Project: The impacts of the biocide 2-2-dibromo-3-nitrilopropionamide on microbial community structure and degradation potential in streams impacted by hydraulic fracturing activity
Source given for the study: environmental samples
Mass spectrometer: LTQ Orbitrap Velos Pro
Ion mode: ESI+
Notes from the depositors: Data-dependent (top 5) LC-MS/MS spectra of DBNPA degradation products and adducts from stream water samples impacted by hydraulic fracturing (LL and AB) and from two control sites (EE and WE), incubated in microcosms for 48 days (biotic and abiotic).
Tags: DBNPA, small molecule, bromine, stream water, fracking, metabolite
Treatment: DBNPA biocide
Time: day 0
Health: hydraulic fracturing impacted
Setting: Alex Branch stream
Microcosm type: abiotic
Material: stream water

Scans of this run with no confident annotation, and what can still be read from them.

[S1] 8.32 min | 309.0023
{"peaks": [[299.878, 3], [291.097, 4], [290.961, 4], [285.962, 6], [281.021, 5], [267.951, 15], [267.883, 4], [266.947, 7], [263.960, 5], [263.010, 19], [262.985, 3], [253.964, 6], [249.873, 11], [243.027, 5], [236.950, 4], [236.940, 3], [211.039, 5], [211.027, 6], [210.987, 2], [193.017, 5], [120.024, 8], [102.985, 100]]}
Reads as inorganic or metal-containing ion.

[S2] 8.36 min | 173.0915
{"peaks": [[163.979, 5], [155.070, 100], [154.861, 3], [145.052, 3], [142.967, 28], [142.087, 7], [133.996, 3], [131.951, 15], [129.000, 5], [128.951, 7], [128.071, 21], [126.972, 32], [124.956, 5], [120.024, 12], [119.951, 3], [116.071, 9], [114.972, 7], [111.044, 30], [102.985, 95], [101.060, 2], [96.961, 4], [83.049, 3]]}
Best ion formula, uncertain: C7H13N2O3+. Some main peaks are unassigned, so the spectrum may be mixed.

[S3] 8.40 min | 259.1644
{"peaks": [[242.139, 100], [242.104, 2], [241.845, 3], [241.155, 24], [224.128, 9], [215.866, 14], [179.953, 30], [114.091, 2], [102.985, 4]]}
Ion C12H23N2O4+, likely [M+H]+ of C12H22N2O4; structure open.
Peak formulas, by exact mass: 224.128 = C12H18NO3+ (loss of H2O + NH3); 241.155 = C12H21N2O3+ (loss of H2O); 242.139 = C12H20NO4+ (loss of NH3)
Chance of each structure for C12H22N2O4 [M+H]+: NC(=O)CCCCC(=O)NCCCCCC(=O)O (in silico) 0.12; something else 0.88

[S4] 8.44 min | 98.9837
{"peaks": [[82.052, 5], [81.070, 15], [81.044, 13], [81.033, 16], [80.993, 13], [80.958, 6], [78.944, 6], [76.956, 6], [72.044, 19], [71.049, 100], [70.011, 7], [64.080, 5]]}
Formula: undetermined. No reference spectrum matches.

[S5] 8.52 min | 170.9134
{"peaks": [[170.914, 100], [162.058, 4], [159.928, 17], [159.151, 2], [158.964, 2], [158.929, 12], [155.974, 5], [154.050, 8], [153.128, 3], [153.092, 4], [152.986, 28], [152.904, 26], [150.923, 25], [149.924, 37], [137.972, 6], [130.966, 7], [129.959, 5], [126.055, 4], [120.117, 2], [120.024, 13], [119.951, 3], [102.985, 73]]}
Reads as inorganic or metal-containing ion.

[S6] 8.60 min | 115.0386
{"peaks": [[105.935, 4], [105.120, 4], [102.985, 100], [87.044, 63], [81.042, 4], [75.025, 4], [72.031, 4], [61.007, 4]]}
Ion C5H7O3+, likely [M+H]+ of C5H6O3; structure open. Some main peaks are unassigned, so the spectrum may be mixed.

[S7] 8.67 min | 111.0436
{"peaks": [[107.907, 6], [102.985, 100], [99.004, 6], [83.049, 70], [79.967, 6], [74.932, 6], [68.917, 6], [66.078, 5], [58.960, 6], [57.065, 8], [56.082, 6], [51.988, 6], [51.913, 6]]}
Best ion formula, uncertain: C6H7O2+. Another ion of the same compound would help confirm this. Some main peaks are unassigned, so the spectrum may be mixed.

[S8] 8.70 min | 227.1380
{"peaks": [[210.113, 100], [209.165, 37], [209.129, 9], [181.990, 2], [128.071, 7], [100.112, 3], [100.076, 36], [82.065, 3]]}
Best ion formula, uncertain: C11H19N2O3+.
Peak formulas, by exact mass: 100.076 = C5H10NO+; 128.071 = C6H10NO2+ (loss of C5H9NO); 209.129 = C11H17N2O2+ (loss of H2O); 210.113 = C11H16NO3+ (loss of NH3)

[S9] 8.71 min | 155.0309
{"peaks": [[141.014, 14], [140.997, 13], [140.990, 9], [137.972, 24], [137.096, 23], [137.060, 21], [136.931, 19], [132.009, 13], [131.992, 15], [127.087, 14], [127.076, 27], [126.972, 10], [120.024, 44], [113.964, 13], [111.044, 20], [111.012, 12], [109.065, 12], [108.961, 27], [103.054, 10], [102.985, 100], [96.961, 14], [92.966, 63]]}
Formula: undetermined. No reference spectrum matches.

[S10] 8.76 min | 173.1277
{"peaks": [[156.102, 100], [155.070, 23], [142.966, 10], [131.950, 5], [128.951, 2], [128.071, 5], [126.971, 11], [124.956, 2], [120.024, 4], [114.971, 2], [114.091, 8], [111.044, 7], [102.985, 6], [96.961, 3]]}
Ion C8H17N2O2+, likely [M+H]+ of C8H16N2O2; structure open.
Peak formulas, by exact mass: 114.091 = C6H12NO+ (loss of C2H5NO); 128.071 = C6H10NO2+ (loss of C2H7N); 156.102 = C8H14NO2+ (loss of NH3)
Chance of each structure for C8H16N2O2 [M+H]+: N',N'-dimethylhexanediamide, CN(C)C(=O)CCCCC(N)=O 0.15; something else 0.85

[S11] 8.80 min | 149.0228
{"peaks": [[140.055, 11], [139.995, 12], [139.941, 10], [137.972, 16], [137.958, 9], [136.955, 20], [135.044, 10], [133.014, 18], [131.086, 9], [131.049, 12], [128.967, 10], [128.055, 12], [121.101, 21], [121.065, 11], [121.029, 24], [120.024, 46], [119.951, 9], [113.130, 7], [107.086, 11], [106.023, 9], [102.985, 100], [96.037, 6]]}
Best ion formula, uncertain: C8H5O3+. This spectrum alone may not be enough to confirm it. Some main peaks are unassigned, so the spectrum may be mixed.

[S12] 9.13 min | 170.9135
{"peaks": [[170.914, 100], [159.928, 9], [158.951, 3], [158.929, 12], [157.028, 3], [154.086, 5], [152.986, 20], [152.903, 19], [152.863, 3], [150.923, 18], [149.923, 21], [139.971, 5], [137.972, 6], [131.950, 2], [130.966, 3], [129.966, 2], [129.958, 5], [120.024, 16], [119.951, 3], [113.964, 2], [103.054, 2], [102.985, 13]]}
Reads as inorganic or metal-containing ion.

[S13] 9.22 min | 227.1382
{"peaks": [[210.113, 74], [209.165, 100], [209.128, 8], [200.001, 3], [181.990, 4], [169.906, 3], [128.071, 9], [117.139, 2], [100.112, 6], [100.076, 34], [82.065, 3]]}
Best ion formula, uncertain: C11H19N2O3+.
Peak formulas, by exact mass: 100.076 = C5H10NO+; 100.112 = C6H14N+; 128.071 = C6H10NO2+ (loss of C5H9NO); 209.128 = C11H17N2O2+ (loss of H2O); 210.113 = C11H16NO3+ (loss of NH3)

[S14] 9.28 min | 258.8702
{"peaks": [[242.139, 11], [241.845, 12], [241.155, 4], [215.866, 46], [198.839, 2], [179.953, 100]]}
Reads as inorganic or metal-containing ion.

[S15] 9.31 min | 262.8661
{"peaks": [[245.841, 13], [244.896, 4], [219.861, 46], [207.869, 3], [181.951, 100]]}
Reads as inorganic or metal-containing ion.

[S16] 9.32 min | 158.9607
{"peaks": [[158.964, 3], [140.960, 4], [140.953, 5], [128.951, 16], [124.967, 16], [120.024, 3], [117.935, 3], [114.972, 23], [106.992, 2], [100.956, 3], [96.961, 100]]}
Reads as inorganic or metal-containing ion.

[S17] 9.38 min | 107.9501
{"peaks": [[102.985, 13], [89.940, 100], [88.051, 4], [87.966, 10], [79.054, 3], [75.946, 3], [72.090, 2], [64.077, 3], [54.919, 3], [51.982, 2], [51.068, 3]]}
Reads as inorganic or metal-containing ion.

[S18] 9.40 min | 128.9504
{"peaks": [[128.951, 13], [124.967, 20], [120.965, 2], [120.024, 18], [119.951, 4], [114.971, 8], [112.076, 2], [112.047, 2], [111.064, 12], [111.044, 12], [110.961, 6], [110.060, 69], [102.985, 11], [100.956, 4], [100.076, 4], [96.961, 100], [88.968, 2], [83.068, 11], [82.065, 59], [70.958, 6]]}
Ion C2H3Cl2O2+, likely [M+H]+ of C2H2Cl2O2; structure open. Some main peaks are unassigned, so the spectrum may be mixed.

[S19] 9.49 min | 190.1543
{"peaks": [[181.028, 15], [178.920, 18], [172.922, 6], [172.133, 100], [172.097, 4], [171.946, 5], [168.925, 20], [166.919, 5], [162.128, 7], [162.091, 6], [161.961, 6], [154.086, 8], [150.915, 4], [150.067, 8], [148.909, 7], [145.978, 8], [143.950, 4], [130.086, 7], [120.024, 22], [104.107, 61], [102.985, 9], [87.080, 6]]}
Formula: undetermined. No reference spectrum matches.

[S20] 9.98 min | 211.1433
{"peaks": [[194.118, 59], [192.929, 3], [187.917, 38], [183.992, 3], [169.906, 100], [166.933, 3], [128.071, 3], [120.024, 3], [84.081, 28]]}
Best ion formula, uncertain: C11H19N2O2+. Some main peaks are unassigned, so the spectrum may be mixed.

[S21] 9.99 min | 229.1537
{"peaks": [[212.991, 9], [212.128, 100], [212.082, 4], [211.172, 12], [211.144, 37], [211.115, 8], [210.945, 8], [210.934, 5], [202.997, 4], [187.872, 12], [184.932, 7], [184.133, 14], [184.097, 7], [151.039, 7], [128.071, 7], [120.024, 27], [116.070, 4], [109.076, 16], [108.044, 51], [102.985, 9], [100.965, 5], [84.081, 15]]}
Ion C11H21N2O3+, likely [M+H]+ of C11H20N2O3; structure open.
Peak formulas, by exact mass: 84.081 = C5H10N+; 108.044 = C6H6NO+; 109.076 = C6H9N2+; 116.070 = C5H10NO2+; 128.071 = C6H10NO2+; 184.097 = C9H14NO3+ (loss of C2H7N); 184.133 = C10H18NO2+ (loss of CH3NO); 211.144 = C11H19N2O2+ (loss of H2O); 212.128 = C11H18NO3+ (loss of NH3)

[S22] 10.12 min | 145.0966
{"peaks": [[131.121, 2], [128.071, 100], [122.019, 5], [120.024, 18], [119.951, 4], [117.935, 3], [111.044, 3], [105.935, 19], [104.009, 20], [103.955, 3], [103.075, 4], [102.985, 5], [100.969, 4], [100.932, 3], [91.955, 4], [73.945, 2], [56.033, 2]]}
Ion C6H13N2O2+, likely [M+H]+ of C6H12N2O2; structure open.
Peak formulas, by exact mass: 103.075 = C5H11O2+ (loss of CH2N2); 128.071 = C6H10NO2+ (loss of NH3)
Chance of each structure for C6H12N2O2 [M+H]+: Adipamide, NC(=O)CCCCC(N)=O 0.15; 3-methylpentanediamide, CC(CC(N)=O)CC(N)=O 0.03; something else 0.82
